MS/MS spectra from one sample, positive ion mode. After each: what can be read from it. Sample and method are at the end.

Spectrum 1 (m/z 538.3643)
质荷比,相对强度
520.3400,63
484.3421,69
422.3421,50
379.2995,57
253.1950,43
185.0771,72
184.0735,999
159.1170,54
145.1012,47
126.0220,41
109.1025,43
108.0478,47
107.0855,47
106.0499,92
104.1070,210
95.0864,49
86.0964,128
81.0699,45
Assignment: Fragments with one fitting formula: 159.1170 C12H15+, 106.0499 C3H8NO3+, 104.1070 C5H14NO+, 86.0964 C5H12N+. Commonly read as 104.1070 (choline), though other structures fit. RT = 268 s

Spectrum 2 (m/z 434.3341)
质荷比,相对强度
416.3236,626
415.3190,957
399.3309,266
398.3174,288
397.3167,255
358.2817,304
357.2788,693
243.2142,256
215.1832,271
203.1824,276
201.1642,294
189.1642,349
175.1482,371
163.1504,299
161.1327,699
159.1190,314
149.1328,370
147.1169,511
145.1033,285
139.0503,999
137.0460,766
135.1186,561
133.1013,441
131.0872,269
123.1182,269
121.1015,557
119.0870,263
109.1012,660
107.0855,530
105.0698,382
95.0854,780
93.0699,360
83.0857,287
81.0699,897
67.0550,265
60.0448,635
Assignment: Composition C27H45O4+; not identified further. Class: Steroids and steroid derivatives. The selected precursor is its M+1 isotope peak. Confidence 0.97. RT = 271 s

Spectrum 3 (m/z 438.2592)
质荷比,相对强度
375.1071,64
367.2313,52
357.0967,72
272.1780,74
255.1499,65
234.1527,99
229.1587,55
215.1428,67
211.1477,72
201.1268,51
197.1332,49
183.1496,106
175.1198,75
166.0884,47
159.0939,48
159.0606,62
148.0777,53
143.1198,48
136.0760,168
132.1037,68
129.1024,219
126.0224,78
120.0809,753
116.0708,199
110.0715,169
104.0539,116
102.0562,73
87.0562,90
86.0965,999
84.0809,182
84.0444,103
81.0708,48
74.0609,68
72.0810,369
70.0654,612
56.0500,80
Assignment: Formula candidates: C22H36N3O6+ 0.14. Fragments with one fitting formula: 120.0809 C8H10N+, 116.0708 C5H10NO2+, 102.0562 C4H8NO2+, 87.0562 C3H7N2O+, 86.0965 C5H12N+, 84.0809 C5H10N+, 84.0444 C4H6NO+, 74.0609 C3H8NO+, 72.0810 C4H10N+, 70.0654 C4H8N+, 56.0500 C3H6N+. Commonly read as 120.0809 (phenylalanine immonium), 86.0965 (leucine or isoleucine immonium), 84.0809 (lysine or pipecolate immonium), though other structures fit. RT = 163 s

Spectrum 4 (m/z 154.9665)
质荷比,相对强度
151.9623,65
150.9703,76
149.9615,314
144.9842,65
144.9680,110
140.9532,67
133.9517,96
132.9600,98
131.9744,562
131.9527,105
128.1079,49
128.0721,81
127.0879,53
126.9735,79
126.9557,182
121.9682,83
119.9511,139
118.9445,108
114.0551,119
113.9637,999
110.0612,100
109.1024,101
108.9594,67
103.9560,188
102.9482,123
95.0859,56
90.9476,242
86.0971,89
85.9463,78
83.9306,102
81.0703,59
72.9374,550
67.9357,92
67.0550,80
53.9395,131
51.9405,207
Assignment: Likely inorganic or metal-containing ion. Confidence 0.80. RT = 516 s

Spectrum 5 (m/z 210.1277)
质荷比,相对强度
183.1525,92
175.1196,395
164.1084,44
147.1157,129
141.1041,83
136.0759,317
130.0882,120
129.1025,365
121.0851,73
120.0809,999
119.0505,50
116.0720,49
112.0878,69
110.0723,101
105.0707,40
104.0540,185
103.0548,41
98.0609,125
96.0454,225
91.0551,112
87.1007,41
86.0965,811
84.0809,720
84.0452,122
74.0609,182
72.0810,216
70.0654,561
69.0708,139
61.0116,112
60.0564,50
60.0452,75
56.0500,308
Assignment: Formula candidates: C15H16N+ 0.82. The first would be C15H15N as [M+H]+. If C15H16N+: main product ions: 120.0809 C8H10N+, 105.0707 C8H9+, 103.0548 C8H7+, 91.0551 C7H7+, 84.0809 C5H10N+, 72.0810 C4H10N+, 70.0654 C4H8N+, 69.0708 C5H9+, 56.0500 C3H6N+. RT = 91 s

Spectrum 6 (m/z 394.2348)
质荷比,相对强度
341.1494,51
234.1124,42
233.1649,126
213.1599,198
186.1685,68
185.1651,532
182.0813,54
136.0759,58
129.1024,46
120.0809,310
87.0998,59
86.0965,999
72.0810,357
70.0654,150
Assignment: C20H32N3O5+; most likely C20H31N3O5 as [M+H]+. No structure assigned. Confidence 0.98. RT = 122 s.
Peaks:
- 70.0654 = C4H8N+
- 72.0810 = C4H10N+
- 86.0965 = C5H12N+
- 120.0809 = C8H10N+
- 129.1024 = C6H13N2O+
- 136.0759 = C8H10NO+
- 182.0813 = C9H12NO3+
- 185.1651 = C10H21N2O+
- 213.1599 = C11H21N2O2+ (C9H11NO3 lost)
- 233.1649 = C14H21N2O+ (C6H11NO4 lost)
- 234.1124 = C13H16NO3+ (C7H16N2O2 lost)
Candidates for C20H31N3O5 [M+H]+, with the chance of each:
- Ile-Val-Tyr, CCC(C)C(N)C(=O)NC(C(=O)NC(Cc1ccc(O)cc1)C(=O)O)C(C)C (0.06)
- Val-Ile-Tyr, CCC(C)C(NC(=O)C(N)C(C)C)C(=O)NC(Cc1ccc(O)cc1)C(=O)O (0.05)
- none of these (0.89)

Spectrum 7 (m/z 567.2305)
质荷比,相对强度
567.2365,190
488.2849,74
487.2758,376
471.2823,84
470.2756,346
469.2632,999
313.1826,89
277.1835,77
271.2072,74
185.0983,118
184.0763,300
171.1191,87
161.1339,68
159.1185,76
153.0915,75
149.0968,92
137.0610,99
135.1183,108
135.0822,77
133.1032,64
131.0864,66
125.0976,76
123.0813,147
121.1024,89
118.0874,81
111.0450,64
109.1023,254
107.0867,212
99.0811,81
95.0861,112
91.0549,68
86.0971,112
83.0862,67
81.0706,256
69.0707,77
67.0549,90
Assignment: Neutral losses: SO3 to 487.2758. Fragments with one fitting formula: 161.1339 C12H17+, 137.0610 C8H9O2+, 131.0864 C10H11+, 123.0813 C8H11O+, 121.1024 C9H13+, 118.0874 C5H12NO2+, 111.0450 C6H7O2+, 109.1023 C8H13+, 107.0867 C8H11+, 95.0861 C7H11+, 91.0549 C7H7+, 86.0971 C5H12N+, 83.0862 C6H11+, 81.0706 C6H9+, 69.0707 C5H9+, 67.0549 C5H7+. RT = 271 s

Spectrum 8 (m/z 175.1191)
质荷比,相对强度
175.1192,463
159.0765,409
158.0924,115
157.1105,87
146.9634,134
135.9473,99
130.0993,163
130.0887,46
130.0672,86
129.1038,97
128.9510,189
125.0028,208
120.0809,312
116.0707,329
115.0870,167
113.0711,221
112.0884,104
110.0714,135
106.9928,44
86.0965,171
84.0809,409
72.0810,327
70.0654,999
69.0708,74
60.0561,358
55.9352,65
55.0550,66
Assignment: [M+H]+ of C6H14N4O2, probably Arginine, NC(N)=NCCCC(N)C(=O)O. Class: Carboxylic acids and derivatives. Confidence 0.85. RT = 112 s.
Peaks:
- 55.0550 = C4H7+ (C2H8N4O2 lost)
- 70.0654 = C4H8N+ (C2H7N3O2 lost)
- 72.0810 = C4H10N+ (C2H5N3O2 lost)
- 84.0809 = C5H10N+ (CH5N3O2 lost)
- 86.0965 = C5H12N+ (CH3N3O2 lost)
- 110.0714 = C5H8N3+ (CH7NO2 lost)
- 113.0711 = C5H9N2O+ (CH6N2O lost)
- 115.0870 = C5H11N2O+ (CH4N2O lost)
- 116.0707 = C5H10NO2+ (piece *CCCC(N)C(=O)O)
- 158.0924 = C6H12N3O2+ (NH3 lost)
- 175.1192 = C6H15N4O2+ precursor
Candidates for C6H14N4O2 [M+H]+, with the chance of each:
- Arginine, NC(N)=NCCCC(N)C(=O)O (0.85)
- none of these (0.15)

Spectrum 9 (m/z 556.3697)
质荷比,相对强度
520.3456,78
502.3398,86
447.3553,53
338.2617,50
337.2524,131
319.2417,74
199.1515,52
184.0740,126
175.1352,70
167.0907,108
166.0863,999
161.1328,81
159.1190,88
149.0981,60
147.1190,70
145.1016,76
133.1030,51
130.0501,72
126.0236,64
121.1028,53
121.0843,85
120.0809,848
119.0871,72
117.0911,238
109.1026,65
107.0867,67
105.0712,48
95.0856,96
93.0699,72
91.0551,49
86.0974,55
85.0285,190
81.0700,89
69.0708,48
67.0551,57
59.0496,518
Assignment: Fragments with one fitting formula: 161.1328 C12H17+, 145.1016 C11H13+, 130.0501 C5H8NO3+, 120.0809 C8H10N+, 109.1026 C8H13+, 107.0867 C8H11+, 95.0856 C7H11+, 93.0699 C7H9+, 86.0974 C5H12N+, 85.0285 C4H5O2+, 81.0700 C6H9+, 67.0551 C5H7+, 59.0496 C3H7O+. Commonly read as 120.0809 (phenylalanine immonium), though other structures fit. RT = 256 s

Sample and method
Sample origin: Mus musculus
Instrument: Q-Exactive
Study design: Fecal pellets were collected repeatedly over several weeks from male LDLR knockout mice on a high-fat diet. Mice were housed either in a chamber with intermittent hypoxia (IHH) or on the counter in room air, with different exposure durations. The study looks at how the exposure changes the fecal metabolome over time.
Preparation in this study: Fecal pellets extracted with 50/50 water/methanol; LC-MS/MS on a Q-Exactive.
This injection: time: collection 16; cage: 2; setting: In chamber; treatment: intermittent hypoxia (IHH); genotype: LDLR knockout; latitude and longitude as deposited: 32.84 N, 117.26 W; medium: high-fat diet; material: feces; extract: 50/50 water/methanol; dose: 8 weeks
Project: Mouse Fecal Metabolites
Keywords: Mouse, Fecal, Feces
